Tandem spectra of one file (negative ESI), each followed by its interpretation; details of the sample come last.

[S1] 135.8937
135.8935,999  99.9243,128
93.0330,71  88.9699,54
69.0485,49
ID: Reads as inorganic or metal-containing ion. A better scan would help confirm this. Elutes at 6.0 min. Energy setting: 21.5.

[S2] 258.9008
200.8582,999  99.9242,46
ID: Reads as inorganic or metal-containing ion. A better scan would help confirm this. Elutes at 6.0 min. Energy setting: 21.5.

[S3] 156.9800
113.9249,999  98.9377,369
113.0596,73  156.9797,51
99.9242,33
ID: Reads as inorganic or metal-containing ion. Elutes at 6.0 min. Energy setting: 21.5.

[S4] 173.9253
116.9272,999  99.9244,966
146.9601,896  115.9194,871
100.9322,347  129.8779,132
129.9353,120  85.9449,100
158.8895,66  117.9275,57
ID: Reads as inorganic or metal-containing ion. Elutes at 6.0 min. Energy setting: 21.5.

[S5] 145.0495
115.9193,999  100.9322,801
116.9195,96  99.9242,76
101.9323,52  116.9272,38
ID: Reads as inorganic or metal-containing ion. The spectrum may be mixed. Elutes at 6.0 min. Energy setting: 21.5.

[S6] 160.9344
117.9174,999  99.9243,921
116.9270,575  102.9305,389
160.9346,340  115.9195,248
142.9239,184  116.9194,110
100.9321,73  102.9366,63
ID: Reads as inorganic or metal-containing ion. The spectrum may be mixed. Elutes at 6.0 min. Energy setting: 21.5.

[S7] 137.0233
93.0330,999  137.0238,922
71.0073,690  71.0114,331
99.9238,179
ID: Reads as inorganic or metal-containing ion. A better scan would help confirm this. The spectrum may be mixed. Elutes at 6.0 min. Energy setting: 21.5.

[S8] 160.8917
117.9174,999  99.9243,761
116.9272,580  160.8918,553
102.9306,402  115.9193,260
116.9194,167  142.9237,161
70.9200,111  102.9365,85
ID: Reads as inorganic or metal-containing ion. The spectrum may be mixed. Elutes at 6.0 min. Energy setting: 21.5.

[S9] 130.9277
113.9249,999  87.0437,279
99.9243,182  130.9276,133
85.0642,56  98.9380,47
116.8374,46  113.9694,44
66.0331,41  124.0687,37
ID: Reads as inorganic or metal-containing ion. Elutes at 6.0 min. Energy setting: 21.5.

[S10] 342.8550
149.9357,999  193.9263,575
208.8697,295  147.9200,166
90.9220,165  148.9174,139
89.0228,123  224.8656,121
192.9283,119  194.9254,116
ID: Reads as inorganic or metal-containing ion. Elutes at 6.0 min. Energy setting: 21.5.

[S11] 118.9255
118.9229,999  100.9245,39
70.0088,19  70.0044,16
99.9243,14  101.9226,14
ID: Reads as inorganic or metal-containing ion. Elutes at 6.0 min. Energy setting: 21.5.

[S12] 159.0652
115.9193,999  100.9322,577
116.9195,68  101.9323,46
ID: Reads as inorganic or metal-containing ion. The spectrum may be mixed. Elutes at 6.0 min. Energy setting: 21.5.

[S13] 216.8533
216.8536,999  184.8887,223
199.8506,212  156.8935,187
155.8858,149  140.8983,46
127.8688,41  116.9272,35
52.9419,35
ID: Reads as inorganic or metal-containing ion. Elutes at 6.0 min. Energy setting: 21.5.

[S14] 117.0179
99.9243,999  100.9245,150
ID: Reads as inorganic or metal-containing ion. A better scan would help confirm this. The spectrum may be mixed. Elutes at 6.0 min. Energy setting: 21.5.

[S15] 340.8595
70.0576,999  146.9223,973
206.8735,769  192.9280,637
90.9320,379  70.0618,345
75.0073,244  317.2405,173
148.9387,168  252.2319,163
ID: Reads as inorganic or metal-containing ion. Elutes at 6.0 min. Energy setting: 21.5.

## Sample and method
Species: Solanum lycopersicum
Acquired on: Thermo Q Exactive Plus Orbitrap
Sample: extract: isopropanol/chloroform/methanol lipid extraction; treatment: hypoxia (48 h waterlogging); method: C30 reversed phase, negative mode; material: roots; strain: Moneymaker; chromatography: Reversed phase; Thermo Accucore C30 (150 x 2.1mm,2.6um)
Title: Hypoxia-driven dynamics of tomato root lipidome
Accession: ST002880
